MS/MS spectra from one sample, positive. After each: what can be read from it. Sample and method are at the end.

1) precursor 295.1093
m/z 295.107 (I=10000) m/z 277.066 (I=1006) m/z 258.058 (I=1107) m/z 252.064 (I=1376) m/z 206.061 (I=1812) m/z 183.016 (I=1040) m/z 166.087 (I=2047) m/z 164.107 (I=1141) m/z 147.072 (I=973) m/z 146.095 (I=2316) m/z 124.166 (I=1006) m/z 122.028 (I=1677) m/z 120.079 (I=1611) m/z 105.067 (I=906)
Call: Tentative composition C14H19N2O3S+. A better scan would help confirm this. Elutes at 270 s.

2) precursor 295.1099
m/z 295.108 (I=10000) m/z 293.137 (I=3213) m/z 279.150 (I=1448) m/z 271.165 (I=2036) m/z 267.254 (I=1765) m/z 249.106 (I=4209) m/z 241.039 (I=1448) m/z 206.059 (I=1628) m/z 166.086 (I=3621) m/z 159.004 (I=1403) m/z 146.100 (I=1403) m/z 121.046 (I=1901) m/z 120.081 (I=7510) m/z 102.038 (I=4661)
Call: Tentative composition C14H19N2O3S+. A better scan would help confirm this. Elutes at 271 s.

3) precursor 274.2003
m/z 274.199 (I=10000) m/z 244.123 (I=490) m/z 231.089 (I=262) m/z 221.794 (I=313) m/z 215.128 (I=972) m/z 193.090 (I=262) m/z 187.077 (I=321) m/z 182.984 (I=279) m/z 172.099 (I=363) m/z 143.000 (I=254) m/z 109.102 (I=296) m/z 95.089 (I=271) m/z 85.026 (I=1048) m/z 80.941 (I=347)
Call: A weak lead: CAR 7:0, C14H27NO4, [M+H]+. Elutes at 272 s.

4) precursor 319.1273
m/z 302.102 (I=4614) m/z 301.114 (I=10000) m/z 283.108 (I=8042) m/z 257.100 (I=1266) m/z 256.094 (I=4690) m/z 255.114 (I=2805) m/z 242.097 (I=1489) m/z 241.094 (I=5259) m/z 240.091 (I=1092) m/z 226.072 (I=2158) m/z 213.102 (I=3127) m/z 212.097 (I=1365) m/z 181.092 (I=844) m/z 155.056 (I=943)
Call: Likely formula C16H18N2O5 ([M+H]+, ion C16H19N2O5+). Estimated probability 0.81. Elutes at 273 s.
Annotated peaks: m/z 213.102 C13H13N2O+; m/z 241.094 C14H13N2O2+ (C2H6O3 lost); m/z 256.094 C15H14NO3+ (CH5NO2 lost); m/z 283.108 C16H15N2O3+ (2 H2O lost); m/z 301.114 C16H17N2O4+ (H2O lost); m/z 302.102 C16H16NO5+ (NH3 lost)

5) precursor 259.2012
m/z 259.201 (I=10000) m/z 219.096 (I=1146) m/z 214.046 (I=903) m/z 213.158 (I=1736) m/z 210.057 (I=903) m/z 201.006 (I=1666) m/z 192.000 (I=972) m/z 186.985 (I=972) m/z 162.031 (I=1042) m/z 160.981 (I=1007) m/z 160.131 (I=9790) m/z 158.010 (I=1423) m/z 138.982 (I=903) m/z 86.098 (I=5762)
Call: Composition C13H27N2O3+; not identified further. A better scan would help confirm this. Elutes at 274 s.

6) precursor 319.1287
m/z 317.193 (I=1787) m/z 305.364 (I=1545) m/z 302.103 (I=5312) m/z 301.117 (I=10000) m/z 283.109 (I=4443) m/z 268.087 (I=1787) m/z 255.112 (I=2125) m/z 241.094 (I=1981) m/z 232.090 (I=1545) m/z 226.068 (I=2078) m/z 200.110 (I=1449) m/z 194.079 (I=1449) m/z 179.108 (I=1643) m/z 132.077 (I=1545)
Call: Likely formula C16H18N2O5 ([M+H]+, ion C16H19N2O5+). A better scan would help confirm this. Estimated probability 0.92. Elutes at 274 s.
Chance of each structure for C16H18N2O5 [M+H]+: C=CC1=C(C)C(=O)NC1(O)C=C1NC(=O)C(CCC(=O)O)=C1C, p=17%; C=CC1=C(C)C(=O)NC1=CC1(O)NC(=O)C(CCC(=O)O)=C1C, p=7%; C=CC1=C(C)C(O)(C=C2NC(=O)C(CCC(=O)O)=C2C)NC1=O, p=5%; other, p=71%
Annotated peaks: m/z 194.079 C10H12NO3+; m/z 226.068 C10H12NO5+ (C6H7N lost); m/z 241.094 C14H13N2O2+ (C2H6O3 lost); m/z 255.112 C15H15N2O2+ (CH2O2 + H2O lost); m/z 301.117 C16H17N2O4+ (H2O lost); m/z 302.103 C16H16NO5+ (NH3 lost)

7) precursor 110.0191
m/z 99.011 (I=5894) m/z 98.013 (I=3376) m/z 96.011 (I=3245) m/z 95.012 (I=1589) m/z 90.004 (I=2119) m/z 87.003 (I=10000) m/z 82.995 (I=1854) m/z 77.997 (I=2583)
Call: Reads as magnesium adduct ion (MgC2H7O2Na+). Estimated probability 0.81. Elutes at 276 s.

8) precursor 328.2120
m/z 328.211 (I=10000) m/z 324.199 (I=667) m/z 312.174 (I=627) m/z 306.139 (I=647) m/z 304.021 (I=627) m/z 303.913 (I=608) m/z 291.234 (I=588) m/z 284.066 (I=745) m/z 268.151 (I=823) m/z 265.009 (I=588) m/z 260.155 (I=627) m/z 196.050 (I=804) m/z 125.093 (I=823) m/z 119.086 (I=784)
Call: Tentative composition C17H30NO5+. A better scan would help confirm this. Elutes at 279 s.

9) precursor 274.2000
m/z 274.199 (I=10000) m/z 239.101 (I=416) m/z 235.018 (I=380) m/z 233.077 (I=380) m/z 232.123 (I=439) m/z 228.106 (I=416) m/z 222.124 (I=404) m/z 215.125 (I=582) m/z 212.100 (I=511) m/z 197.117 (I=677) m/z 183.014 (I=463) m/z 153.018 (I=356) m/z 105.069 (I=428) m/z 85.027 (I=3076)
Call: Tentative composition C14H28NO4+. Elutes at 280 s.

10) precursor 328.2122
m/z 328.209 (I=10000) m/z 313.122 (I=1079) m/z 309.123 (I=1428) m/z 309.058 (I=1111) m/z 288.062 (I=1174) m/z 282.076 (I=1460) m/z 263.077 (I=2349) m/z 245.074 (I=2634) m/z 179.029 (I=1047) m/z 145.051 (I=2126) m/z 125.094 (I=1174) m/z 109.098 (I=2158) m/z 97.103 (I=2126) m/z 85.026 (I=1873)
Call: Tentative composition C17H30NO5+. A better scan would help confirm this. Much of the strong signal is not assigned to this ion. Elutes at 281 s.

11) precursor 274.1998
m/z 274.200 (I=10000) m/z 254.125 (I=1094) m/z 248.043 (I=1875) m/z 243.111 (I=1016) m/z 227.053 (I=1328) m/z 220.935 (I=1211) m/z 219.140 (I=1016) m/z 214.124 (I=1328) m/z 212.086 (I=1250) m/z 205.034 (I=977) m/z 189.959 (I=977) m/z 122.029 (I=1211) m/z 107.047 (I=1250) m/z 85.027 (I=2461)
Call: Composition C14H28NO4+; not identified further. A better scan would help confirm this. Elutes at 282 s.

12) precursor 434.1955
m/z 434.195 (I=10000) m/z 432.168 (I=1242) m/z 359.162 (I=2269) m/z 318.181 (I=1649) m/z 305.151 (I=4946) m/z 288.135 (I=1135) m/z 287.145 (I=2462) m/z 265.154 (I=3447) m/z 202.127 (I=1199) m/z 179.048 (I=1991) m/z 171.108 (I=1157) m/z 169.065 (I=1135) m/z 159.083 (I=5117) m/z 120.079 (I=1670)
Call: Likely formula C18H31N3O7S ([M+H]+, ion C18H32N3O7S+). A better scan would help confirm this. Estimated probability 0.90. Elutes at 285 s.
Chance of each structure for C18H31N3O7S [M+H]+: CCCCCC(=O)CCSCC(NC(=O)CCC(N)C(=O)O)C(=O)NCC(=O)O (in silico), p=15%; other, p=85%
Annotated peaks: m/z 120.079 C8H10N+; m/z 159.083 C8H15OS+; m/z 287.145 C14H23O6+; m/z 288.135 C12H22N3O3S+; m/z 305.151 C13H25N2O4S+; m/z 359.162 C16H27N2O5S+ (C2H5NO2 lost); m/z 434.195 C18H32N3O7S+ precursor

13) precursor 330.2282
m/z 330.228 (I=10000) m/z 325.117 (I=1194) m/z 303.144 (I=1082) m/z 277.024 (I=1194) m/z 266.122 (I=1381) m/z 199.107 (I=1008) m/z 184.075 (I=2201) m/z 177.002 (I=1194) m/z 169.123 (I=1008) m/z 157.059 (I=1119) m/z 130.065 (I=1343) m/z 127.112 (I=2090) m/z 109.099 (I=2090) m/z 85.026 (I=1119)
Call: Small ions: 127.112 C8H15O+. Elutes at 286 s.

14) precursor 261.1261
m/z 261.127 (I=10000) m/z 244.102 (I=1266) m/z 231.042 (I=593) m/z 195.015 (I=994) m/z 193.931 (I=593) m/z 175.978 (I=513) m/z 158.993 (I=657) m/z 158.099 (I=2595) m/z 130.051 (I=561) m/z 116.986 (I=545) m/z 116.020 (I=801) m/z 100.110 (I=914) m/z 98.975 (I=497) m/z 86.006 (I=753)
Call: Tentative composition C11H21N2O3S+. Elutes at 286 s.

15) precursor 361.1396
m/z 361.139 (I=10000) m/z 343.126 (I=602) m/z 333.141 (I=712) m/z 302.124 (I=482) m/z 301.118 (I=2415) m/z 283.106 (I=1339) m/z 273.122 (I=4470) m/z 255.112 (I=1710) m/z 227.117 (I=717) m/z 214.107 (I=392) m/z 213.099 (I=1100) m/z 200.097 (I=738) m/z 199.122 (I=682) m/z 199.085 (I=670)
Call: Likely formula C18H20N2O6 ([M+H]+, ion C18H21N2O6+). Estimated probability 0.83. Elutes at 287 s.
Annotated peaks: m/z 199.085 C12H11N2O+; m/z 199.122 C13H15N2+; m/z 213.099 C13H13N2O+; m/z 214.107 C10H16NO4+; m/z 227.117 C14H15N2O+; m/z 255.112 C15H15N2O2+; m/z 273.122 C15H17N2O3+ (C3H4O3 lost); m/z 283.106 C16H15N2O3+ (C2H6O3 lost); m/z 301.118 C16H17N2O4+ (C2H4O2 lost); m/z 333.141 C17H21N2O5+ (CO lost); m/z 343.126 C18H19N2O5+ (H2O lost); m/z 361.139 C18H21N2O6+ precursor

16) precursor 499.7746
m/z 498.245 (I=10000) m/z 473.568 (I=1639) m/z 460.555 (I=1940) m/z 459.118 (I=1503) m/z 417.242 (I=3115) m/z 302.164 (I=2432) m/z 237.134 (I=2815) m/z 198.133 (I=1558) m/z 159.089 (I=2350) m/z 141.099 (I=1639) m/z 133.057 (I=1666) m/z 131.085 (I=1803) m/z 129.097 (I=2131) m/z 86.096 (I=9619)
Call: Small ions: 131.085 C10H11+, 86.096 C5H12N+. Possible markers: 86.096 (leucine or isoleucine immonium). Elutes at 287 s.

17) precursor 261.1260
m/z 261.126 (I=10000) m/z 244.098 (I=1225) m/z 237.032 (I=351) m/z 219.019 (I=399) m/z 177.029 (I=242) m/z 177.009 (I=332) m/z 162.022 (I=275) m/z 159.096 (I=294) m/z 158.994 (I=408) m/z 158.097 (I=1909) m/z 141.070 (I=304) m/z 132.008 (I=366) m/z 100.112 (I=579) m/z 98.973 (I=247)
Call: Tentative composition C11H21N2O3S+. A better scan would help confirm this. Estimated probability 0.71. Elutes at 288 s.
Annotated peaks: m/z 100.112 C6H14N+; m/z 158.097 C8H16NS+; m/z 162.022 C5H8NO3S+ (C6H13N lost); m/z 244.098 C11H18NO3S+ (NH3 lost); m/z 261.126 C11H21N2O3S+ precursor

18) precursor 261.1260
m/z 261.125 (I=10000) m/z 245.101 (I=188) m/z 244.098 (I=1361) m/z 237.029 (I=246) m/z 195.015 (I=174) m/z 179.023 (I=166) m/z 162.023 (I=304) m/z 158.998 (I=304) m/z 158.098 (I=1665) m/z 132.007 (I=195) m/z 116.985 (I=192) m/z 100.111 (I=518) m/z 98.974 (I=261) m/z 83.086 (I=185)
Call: Tentative composition C11H21N2O3S+. Estimated probability 0.61. Elutes at 289 s.
Chance of each structure for C11H20N2O3S [M+H]+: 2-[(2-pentyl-1,3-thiazolidine-4-carbonyl)amino]acetic acid, CCCCCC1NC(C(=O)NCC(=O)O)CS1, p=6%; CC1CCN(C(=O)CSCC(N)C(=O)O)CC1, p=4%; other, p=90%
Annotated peaks: m/z 83.086 C6H11+; m/z 100.111 C6H14N+; m/z 158.098 C8H16NS+; m/z 244.098 C11H18NO3S+ (NH3 lost); m/z 261.125 C11H21N2O3S+ precursor

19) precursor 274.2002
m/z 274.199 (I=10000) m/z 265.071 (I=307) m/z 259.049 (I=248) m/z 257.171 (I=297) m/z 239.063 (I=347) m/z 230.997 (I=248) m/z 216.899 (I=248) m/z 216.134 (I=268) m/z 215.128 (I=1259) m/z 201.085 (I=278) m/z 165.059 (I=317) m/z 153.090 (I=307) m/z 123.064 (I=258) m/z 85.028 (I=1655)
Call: Tentative composition C14H28NO4+. A better scan would help confirm this. Elutes at 290 s.

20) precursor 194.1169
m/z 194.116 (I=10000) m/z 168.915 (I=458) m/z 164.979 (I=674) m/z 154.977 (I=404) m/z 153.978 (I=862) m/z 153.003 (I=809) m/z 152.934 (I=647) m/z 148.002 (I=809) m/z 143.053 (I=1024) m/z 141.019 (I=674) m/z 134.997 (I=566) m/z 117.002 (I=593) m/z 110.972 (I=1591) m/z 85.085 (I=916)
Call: Tentative composition C11H16NO2+. Elutes at 294 s.

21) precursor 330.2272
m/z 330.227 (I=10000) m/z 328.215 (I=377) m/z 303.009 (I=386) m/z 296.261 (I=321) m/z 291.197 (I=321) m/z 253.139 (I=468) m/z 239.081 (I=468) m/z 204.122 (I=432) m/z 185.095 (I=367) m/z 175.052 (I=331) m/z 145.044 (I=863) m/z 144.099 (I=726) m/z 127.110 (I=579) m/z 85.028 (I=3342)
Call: Tentative composition C17H32NO5+. Class: Fatty Acyls. Estimated probability 0.76. Elutes at 294 s.
Annotated peaks: m/z 85.028 C4H5O2+; m/z 127.110 C8H15O+; m/z 204.122 C9H18NO4+; m/z 330.227 C17H32NO5+ precursor

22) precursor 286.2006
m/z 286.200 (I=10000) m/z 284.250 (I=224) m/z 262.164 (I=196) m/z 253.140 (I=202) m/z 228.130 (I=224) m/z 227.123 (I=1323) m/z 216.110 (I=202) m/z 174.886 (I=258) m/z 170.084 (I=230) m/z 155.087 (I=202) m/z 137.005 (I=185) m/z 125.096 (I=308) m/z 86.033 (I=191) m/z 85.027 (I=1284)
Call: Composition C15H28NO4+; not identified further. Elutes at 295 s.

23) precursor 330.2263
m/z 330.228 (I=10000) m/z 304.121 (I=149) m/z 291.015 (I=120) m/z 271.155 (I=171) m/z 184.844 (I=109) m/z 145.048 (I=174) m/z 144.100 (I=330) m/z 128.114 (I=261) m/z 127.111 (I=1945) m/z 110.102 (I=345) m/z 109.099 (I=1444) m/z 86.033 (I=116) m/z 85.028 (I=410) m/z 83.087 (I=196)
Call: Likely formula C17H31NO5 ([M+H]+, ion C17H32NO5+). Class: Fatty Acyls. A better scan would help confirm this. Estimated probability 0.80. Elutes at 296 s.
Annotated peaks: m/z 85.028 C4H5O2+; m/z 109.099 C8H13+; m/z 127.111 C8H15O+; m/z 144.100 C7H14NO2+; m/z 145.048 C6H9O4+; m/z 330.228 C17H32NO5+ precursor

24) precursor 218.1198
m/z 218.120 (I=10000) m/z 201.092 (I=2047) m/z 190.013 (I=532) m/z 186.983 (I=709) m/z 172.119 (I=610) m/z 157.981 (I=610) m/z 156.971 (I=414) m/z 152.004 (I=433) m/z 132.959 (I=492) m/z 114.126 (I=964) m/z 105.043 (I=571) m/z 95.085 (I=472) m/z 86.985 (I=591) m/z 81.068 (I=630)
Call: Tentative composition C10H20NO2S+. A better scan would help confirm this. Elutes at 296 s.

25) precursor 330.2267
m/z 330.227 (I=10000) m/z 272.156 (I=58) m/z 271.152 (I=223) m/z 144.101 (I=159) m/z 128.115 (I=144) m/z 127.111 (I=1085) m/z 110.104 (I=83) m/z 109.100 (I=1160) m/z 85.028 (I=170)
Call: Likely formula C17H31NO5 ([M+H]+, ion C17H32NO5+). Estimated probability 0.86. Elutes at 297 s.
Annotated peaks: m/z 85.028 C4H5O2+; m/z 109.100 C8H13+; m/z 127.111 C8H15O+; m/z 144.101 C7H14NO2+; m/z 271.152 C14H23O5+ (C3H9N lost); m/z 330.227 C17H32NO5+ precursor

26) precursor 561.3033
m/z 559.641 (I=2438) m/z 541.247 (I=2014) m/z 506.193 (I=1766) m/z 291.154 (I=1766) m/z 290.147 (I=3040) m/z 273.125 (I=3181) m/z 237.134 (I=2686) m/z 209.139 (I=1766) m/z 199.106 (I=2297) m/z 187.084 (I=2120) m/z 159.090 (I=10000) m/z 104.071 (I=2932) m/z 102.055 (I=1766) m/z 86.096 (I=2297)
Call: Small ions: 104.071 C4H10NO2+, 102.055 C4H8NO2+, 86.096 C5H12N+. Possible markers: 86.096 (leucine or isoleucine immonium). Elutes at 305 s.

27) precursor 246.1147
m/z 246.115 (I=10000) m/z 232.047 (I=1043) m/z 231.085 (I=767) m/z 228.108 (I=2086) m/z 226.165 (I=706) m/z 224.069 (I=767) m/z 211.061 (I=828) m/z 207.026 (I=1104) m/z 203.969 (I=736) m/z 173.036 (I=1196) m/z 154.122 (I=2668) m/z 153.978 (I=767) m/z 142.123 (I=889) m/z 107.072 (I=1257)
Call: Tentative composition C11H20NO3S+. A better scan would help confirm this. Elutes at 317 s.

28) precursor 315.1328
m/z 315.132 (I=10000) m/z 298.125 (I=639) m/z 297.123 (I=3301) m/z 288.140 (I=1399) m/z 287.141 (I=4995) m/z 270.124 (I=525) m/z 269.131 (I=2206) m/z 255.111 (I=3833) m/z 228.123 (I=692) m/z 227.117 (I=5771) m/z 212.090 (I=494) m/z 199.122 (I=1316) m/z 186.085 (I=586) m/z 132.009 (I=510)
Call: Tentatively C=CC1=C(C)C(=O)NC1=Cc1[nH]c(C=O)c(CCC(=O)O)c1C or a related isomer (C17H18N2O4, [M+H]+). Class: Tetrapyrroles and derivatives. Estimated probability 0.51. Elutes at 318 s.
Chance of each structure for C17H18N2O4 [M+H]+: C=CC1=C(C)C(=O)NC1=Cc1[nH]c(C=O)c(CCC(=O)O)c1C, p=41%; C=CC1=C(C)C(=Cc2[nH]c(C=O)c(CCC(=O)O)c2C)NC1=O, p=23%; other, p=36%
Annotated peaks: m/z 199.122 C13H15N2+; m/z 212.090 C10H14NO4+; m/z 227.117 C14H15N2O+ (C3H4O3 lost); m/z 255.111 C15H15N2O2+ (C2H4O2 lost); m/z 297.123 C17H17N2O3+ (H2O lost); m/z 315.132 C17H19N2O4+ precursor

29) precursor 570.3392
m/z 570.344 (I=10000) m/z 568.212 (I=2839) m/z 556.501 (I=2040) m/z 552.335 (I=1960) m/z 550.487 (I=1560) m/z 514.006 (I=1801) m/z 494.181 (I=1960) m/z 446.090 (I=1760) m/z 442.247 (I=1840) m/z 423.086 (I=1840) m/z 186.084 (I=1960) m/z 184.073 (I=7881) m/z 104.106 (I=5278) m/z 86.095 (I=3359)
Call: Small ions: 104.106 C5H14NO+, 86.095 C5H12N+. Possible markers: 104.106 (choline). Elutes at 322 s.

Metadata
Species: Mus musculus
MS platform: maXis
Preparation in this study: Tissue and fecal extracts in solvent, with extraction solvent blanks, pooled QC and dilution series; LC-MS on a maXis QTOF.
Title: CalTech murine model autism study
